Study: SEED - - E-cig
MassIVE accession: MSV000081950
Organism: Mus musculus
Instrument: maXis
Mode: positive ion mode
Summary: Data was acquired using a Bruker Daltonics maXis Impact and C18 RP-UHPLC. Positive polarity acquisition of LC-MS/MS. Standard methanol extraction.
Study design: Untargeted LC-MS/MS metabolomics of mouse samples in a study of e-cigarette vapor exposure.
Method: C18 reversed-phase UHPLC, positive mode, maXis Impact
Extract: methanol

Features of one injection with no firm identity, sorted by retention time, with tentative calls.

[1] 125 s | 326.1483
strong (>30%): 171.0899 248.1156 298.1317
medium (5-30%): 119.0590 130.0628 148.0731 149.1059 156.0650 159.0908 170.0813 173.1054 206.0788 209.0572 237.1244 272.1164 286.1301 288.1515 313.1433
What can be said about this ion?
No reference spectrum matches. No confident formula. Low-mass fragments fit 173.1054 C11H13N2+, 149.1059 C9H13N2+, 119.0590 C7H7N2+.

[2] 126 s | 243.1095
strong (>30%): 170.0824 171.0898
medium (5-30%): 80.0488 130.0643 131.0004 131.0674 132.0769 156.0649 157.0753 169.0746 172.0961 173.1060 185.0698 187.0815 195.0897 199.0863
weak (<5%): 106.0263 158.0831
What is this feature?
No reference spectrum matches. Candidate ion formulas, none certain: C14H15N2O2+ 0.21. Low-mass fragments fit 169.0746 C11H9N2+, 80.0488 C5H6N+.

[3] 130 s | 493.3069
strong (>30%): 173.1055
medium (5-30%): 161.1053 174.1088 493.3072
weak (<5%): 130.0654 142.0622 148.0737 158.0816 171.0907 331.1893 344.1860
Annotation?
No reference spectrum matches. No confident formula. Low-mass fragments fit 173.1055 C11H13N2+, 161.1053 C10H13N2+.
